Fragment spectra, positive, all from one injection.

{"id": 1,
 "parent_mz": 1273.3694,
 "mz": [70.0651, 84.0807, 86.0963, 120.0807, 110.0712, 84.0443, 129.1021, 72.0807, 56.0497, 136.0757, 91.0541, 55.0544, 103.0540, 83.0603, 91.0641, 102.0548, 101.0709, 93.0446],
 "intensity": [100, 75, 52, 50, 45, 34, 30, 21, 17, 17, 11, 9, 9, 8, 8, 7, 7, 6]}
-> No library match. Formula: undetermined. Low-mass fragments fit 136.0757 C8H10NO+, 129.1021 C6H13N2O+, 120.0807 C8H10N+, 110.0712 C5H8N3+, 103.0540 C8H7+, 102.0548 C4H8NO2+, 101.0709 C4H9N2O+, 93.0446 C5H5N2+, 91.0541 C7H7+, 86.0963 C5H12N+, 84.0807 C5H10N+, 84.0443 C4H6NO+, 83.0603 C4H7N2+, 72.0807 C4H10N+, 70.0651 C4H8N+, 56.0497 C3H6N+, 55.0544 C4H7+. Retention time: 4.8 min.

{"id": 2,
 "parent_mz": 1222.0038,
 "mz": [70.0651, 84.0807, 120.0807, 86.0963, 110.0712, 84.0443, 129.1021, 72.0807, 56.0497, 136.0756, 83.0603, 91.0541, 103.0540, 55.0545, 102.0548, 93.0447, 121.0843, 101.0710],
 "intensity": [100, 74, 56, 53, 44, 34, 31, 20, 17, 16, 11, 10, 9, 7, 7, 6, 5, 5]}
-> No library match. Formula: undetermined. Low-mass fragments fit 136.0756 C8H10NO+, 129.1021 C6H13N2O+, 120.0807 C8H10N+, 110.0712 C5H8N3+, 103.0540 C8H7+, 102.0548 C4H8NO2+, 101.0710 C4H9N2O+, 93.0447 C5H5N2+, 91.0541 C7H7+, 86.0963 C5H12N+, 84.0807 C5H10N+, 84.0443 C4H6NO+, 83.0603 C4H7N2+, 72.0807 C4H10N+, 70.0651 C4H8N+, 56.0497 C3H6N+, 55.0545 C4H7+. Retention time: 4.8 min.

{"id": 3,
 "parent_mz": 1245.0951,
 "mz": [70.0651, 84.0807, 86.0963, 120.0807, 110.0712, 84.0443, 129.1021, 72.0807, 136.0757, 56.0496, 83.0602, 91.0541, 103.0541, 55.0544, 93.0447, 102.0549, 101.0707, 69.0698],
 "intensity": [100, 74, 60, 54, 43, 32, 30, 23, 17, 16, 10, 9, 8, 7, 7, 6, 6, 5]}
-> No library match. Formula: undetermined. Low-mass fragments fit 136.0757 C8H10NO+, 129.1021 C6H13N2O+, 120.0807 C8H10N+, 110.0712 C5H8N3+, 103.0541 C8H7+, 102.0549 C4H8NO2+, 101.0707 C4H9N2O+, 93.0447 C5H5N2+, 91.0541 C7H7+, 86.0963 C5H12N+, 84.0807 C5H10N+, 84.0443 C4H6NO+, 83.0602 C4H7N2+, 72.0807 C4H10N+, 70.0651 C4H8N+, 69.0698 C5H9+, 56.0496 C3H6N+, 55.0544 C4H7+. Retention time: 4.8 min.

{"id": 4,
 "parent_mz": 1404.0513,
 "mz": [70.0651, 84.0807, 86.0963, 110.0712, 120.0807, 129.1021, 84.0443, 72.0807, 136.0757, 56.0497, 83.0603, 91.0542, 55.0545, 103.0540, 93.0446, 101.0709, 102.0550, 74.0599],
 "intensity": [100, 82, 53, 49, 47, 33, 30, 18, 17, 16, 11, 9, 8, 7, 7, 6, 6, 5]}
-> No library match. Formula: undetermined. Low-mass fragments fit 136.0757 C8H10NO+, 129.1021 C6H13N2O+, 120.0807 C8H10N+, 110.0712 C5H8N3+, 103.0540 C8H7+, 102.0550 C4H8NO2+, 101.0709 C4H9N2O+, 93.0446 C5H5N2+, 91.0542 C7H7+, 86.0963 C5H12N+, 84.0807 C5H10N+, 84.0443 C4H6NO+, 83.0603 C4H7N2+, 74.0599 C3H8NO+, 72.0807 C4H10N+, 70.0651 C4H8N+, 56.0497 C3H6N+, 55.0545 C4H7+. Retention time: 4.7 min.

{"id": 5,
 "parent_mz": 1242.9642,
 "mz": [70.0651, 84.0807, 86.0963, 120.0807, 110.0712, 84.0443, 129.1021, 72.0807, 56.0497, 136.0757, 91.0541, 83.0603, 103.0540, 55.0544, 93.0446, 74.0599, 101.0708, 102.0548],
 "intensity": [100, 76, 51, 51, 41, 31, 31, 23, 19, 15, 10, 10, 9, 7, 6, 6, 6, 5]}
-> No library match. Formula: undetermined. Low-mass fragments fit 136.0757 C8H10NO+, 129.1021 C6H13N2O+, 120.0807 C8H10N+, 110.0712 C5H8N3+, 103.0540 C8H7+, 102.0548 C4H8NO2+, 101.0708 C4H9N2O+, 93.0446 C5H5N2+, 91.0541 C7H7+, 86.0963 C5H12N+, 84.0807 C5H10N+, 84.0443 C4H6NO+, 83.0603 C4H7N2+, 74.0599 C3H8NO+, 72.0807 C4H10N+, 70.0651 C4H8N+, 56.0497 C3H6N+, 55.0544 C4H7+. Retention time: 4.8 min.

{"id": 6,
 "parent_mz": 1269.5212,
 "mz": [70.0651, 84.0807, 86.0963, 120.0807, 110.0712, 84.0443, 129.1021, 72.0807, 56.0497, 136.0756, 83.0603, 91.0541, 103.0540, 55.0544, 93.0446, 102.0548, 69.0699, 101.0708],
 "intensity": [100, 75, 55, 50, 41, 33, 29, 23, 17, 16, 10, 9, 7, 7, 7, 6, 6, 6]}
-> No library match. Formula: undetermined. Low-mass fragments fit 136.0756 C8H10NO+, 129.1021 C6H13N2O+, 120.0807 C8H10N+, 110.0712 C5H8N3+, 103.0540 C8H7+, 102.0548 C4H8NO2+, 101.0708 C4H9N2O+, 93.0446 C5H5N2+, 91.0541 C7H7+, 86.0963 C5H12N+, 84.0807 C5H10N+, 84.0443 C4H6NO+, 83.0603 C4H7N2+, 72.0807 C4H10N+, 70.0651 C4H8N+, 69.0699 C5H9+, 56.0497 C3H6N+, 55.0544 C4H7+. Retention time: 4.8 min.

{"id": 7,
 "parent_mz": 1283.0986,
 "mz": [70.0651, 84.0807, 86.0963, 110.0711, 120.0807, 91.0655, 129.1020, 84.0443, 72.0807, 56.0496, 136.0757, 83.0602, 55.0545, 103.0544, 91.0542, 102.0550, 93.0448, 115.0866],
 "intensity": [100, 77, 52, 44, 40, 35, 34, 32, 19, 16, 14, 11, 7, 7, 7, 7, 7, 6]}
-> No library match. Formula: undetermined. Low-mass fragments fit 136.0757 C8H10NO+, 129.1020 C6H13N2O+, 120.0807 C8H10N+, 115.0866 C5H11N2O+, 110.0711 C5H8N3+, 103.0544 C8H7+, 102.0550 C4H8NO2+, 93.0448 C5H5N2+, 91.0542 C7H7+, 86.0963 C5H12N+, 84.0807 C5H10N+, 84.0443 C4H6NO+, 83.0602 C4H7N2+, 72.0807 C4H10N+, 70.0651 C4H8N+, 56.0496 C3H6N+, 55.0545 C4H7+. Retention time: 4.7 min.

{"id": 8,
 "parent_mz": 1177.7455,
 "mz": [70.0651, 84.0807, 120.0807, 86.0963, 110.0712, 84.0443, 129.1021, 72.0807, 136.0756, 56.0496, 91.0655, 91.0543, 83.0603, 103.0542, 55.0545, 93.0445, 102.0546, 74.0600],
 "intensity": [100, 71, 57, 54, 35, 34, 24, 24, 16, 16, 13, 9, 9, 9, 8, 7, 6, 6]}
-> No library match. Formula: undetermined. Low-mass fragments fit 136.0756 C8H10NO+, 129.1021 C6H13N2O+, 120.0807 C8H10N+, 110.0712 C5H8N3+, 103.0542 C8H7+, 102.0546 C4H8NO2+, 93.0445 C5H5N2+, 91.0543 C7H7+, 86.0963 C5H12N+, 84.0807 C5H10N+, 84.0443 C4H6NO+, 83.0603 C4H7N2+, 74.0600 C3H8NO+, 72.0807 C4H10N+, 70.0651 C4H8N+, 56.0496 C3H6N+, 55.0545 C4H7+. Retention time: 4.7 min.

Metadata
Organism or sample type: Mus musculus
Mass spectrometer: Q Exactive
Study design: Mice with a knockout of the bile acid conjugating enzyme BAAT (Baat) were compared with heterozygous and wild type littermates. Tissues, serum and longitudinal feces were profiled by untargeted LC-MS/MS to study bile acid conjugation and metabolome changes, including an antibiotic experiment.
Sample metadata: genotype: Baat knockout; extract: 70% methanol; material: blood serum
Dataset: BAAT knockout mouse metabolome
